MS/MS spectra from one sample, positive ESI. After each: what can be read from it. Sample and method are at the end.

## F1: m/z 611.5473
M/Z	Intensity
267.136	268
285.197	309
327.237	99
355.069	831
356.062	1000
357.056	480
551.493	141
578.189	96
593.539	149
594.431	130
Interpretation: Likely siloxane background ion. This scan alone may not settle the call. Observed at 66.6 min.

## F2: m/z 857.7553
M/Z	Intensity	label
95.085	1000	C7H11+
97.101	319	C7H13+
109.101	696	C8H13+
121.101	330	C9H13+
123.116	363	C9H15+
135.116	252	C10H15+
137.132	181	C10H17+
313.273	230	C19H37O3+
527.480	346	C36H63O2+
545.491	280	C36H65O3+
Interpretation: Ion C55H101O6+, likely [M+H]+ of C55H100O6; structure open. Observed at 65.9 min.

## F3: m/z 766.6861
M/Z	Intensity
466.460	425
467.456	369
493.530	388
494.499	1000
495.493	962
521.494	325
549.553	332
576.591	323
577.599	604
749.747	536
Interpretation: Composition C47H92NO6+; not identified further. This scan alone may not settle the call. Observed at 66.4 min.

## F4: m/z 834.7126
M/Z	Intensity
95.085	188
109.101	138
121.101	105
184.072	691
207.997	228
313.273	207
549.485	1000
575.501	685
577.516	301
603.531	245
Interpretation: Fragments with one fitting formula: 121.101 C9H13+, 109.101 C8H13+, 95.085 C7H11+. Observed at 66.5 min.

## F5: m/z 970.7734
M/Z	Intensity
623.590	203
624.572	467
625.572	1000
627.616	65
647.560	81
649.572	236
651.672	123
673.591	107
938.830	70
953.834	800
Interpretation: Tentative composition C63H102NO6+. Class: Glycerolipids. The selected precursor is its M+2 isotope peak. Observed at 68.0 min.

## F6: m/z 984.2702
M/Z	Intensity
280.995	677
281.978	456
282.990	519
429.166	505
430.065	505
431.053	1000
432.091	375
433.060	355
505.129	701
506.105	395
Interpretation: Likely siloxane background ion. This scan alone may not settle the call. Observed at 66.4 min.

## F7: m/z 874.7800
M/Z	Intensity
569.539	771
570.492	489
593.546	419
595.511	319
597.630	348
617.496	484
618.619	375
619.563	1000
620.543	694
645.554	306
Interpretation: Tentative composition C55H104NO6+. Observed at 67.7 min.

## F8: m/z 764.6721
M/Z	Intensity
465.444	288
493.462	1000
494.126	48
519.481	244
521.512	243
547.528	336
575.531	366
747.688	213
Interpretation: Tentative composition C47H90NO6+. Observed at 66.3 min.

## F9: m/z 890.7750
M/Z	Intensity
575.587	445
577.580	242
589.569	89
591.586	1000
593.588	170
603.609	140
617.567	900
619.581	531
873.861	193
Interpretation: Tentative composition C55H104NO7+. This spectrum alone may not be enough to confirm it. Observed at 66.1 min.

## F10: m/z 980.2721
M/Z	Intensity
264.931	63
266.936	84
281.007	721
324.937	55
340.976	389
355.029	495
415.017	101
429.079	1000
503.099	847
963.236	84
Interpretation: Likely siloxane background ion. This scan alone may not settle the call. Observed at 66.4 min.

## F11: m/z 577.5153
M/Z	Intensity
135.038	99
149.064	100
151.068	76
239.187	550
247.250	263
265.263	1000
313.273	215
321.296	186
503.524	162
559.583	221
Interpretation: Composition C37H69O4+; not identified further. This scan alone may not settle the call. Observed at 66.6 min.

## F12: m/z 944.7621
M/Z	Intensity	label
339.238	126	C19H33NO4+•
597.526	86
599.522	1000	C36H71O6+
601.558	165	C43H71N+•
623.544	384
625.592	293	C43H77O2+
645.527	177	C40H71NO5+•
649.661	191	C47H85+
909.801	117
927.784	883
Interpretation: Tentative composition C61H102NO6+. Observed at 68.1 min.

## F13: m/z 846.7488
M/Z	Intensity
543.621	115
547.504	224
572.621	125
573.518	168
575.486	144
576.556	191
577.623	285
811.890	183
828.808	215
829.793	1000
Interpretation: Tentative composition C53H100NO6+. Observed at 67.7 min.

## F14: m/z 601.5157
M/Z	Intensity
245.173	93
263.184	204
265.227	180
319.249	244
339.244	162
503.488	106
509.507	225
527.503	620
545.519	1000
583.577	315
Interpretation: Tentative composition C39H69O4+. This scan alone may not settle the call. Much of the strong signal is not assigned to this ion. Observed at 65.9 min.

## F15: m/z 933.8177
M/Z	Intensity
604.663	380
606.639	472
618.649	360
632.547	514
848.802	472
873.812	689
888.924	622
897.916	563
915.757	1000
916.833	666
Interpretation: Tentative composition C57H109N2O7+. Another ion of the same compound would help confirm this. Observed at 67.0 min.

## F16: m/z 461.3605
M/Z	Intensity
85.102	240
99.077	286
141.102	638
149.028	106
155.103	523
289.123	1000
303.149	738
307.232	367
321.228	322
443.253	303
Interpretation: Composition C29H49O4+; not identified further. This scan alone may not settle the call. Much of the strong signal is not assigned to this ion. Observed at 66.0 min.

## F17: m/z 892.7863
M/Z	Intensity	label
95.085	457	C7H11+
109.101	314	C8H13+
121.101	300	C9H13+
123.116	207	C9H15+
135.116	224	C10H15+
547.469	1000	C35H63O4+
577.516	430	C37H69O4+
593.511	291	C37H69O5+
619.526	497	C39H71O5+
621.484	206
Interpretation: Tentative composition C55H106NO7+. This scan alone may not settle the call. Observed at 67.4 min.

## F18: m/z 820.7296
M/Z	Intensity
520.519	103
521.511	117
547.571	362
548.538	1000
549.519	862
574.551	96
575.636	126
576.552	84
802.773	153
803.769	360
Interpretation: Tentative composition C51H98NO6+. This scan alone may not settle the call. Observed at 67.8 min.

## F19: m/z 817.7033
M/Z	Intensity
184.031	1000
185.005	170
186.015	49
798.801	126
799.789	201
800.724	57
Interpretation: Tentative composition C47H96N2O6P+. The selected precursor is its M+2 isotope peak. Observed at 66.6 min.

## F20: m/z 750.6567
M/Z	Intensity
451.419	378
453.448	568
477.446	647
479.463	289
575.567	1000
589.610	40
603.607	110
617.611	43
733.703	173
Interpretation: Composition C46H88NO6+; not identified further. This scan alone may not settle the call. Observed at 65.8 min.

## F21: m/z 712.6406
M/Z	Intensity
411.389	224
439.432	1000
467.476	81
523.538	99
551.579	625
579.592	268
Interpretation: Composition C43H86NO6+; not identified further. This scan alone may not settle the call. Observed at 66.4 min.

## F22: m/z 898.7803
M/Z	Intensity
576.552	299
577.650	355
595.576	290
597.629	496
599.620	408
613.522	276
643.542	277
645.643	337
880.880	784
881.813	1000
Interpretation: Tentative composition C57H104NO6+. Observed at 68.1 min.

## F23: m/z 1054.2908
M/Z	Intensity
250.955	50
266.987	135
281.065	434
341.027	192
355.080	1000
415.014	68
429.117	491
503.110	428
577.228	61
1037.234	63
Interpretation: Likely siloxane background ion. This scan alone may not settle the call. Observed at 67.4 min.

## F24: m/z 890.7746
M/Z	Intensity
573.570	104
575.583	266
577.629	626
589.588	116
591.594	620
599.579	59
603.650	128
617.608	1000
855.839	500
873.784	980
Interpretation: Composition C55H104NO7+; not identified further. This scan alone may not settle the call. Observed at 67.1 min.

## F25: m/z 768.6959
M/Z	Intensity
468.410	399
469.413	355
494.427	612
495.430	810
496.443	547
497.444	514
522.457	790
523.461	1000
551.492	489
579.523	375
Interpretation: Composition C47H92NO6+; not identified further. The selected precursor is its M+2 isotope peak. Observed at 67.6 min.

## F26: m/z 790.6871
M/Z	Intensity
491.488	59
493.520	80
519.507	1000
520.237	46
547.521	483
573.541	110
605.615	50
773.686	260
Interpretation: Composition C49H92NO6+; not identified further. This scan alone may not settle the call. Much of the strong signal is not assigned to this ion. Observed at 66.5 min.

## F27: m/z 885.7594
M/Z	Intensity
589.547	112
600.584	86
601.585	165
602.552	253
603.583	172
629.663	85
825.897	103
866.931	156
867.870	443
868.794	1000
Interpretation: Composition C55H101N2O6+; not identified further. Another ion of the same compound would help confirm this. Observed at 67.9 min.

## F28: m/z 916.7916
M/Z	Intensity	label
601.616	200
603.614	288
615.612	54
617.586	1000	C41H77O3+
619.573	271
899.800	424
Interpretation: Tentative composition C57H106NO7+. Observed at 66.5 min.

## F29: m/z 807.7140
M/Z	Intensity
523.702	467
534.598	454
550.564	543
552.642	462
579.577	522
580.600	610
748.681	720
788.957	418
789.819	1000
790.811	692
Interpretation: Tentative composition C49H95N2O6+. Another ion of the same compound would help confirm this. Observed at 67.6 min.

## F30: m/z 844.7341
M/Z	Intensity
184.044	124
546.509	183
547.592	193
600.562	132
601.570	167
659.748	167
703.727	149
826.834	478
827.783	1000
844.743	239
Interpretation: Tentative composition C53H98NO6+. Observed at 66.9 min.

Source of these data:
Source: Mus musculus
Acquired on: LTQ Orbitrap Velos Pro
Study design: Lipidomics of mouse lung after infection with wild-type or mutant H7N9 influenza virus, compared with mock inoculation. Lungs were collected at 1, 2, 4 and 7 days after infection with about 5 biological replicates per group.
Sample: time: 2 days; method: lipidomics LC-MS/MS positive mode, LTQ Orbitrap Velos Pro; material: lung
Dataset: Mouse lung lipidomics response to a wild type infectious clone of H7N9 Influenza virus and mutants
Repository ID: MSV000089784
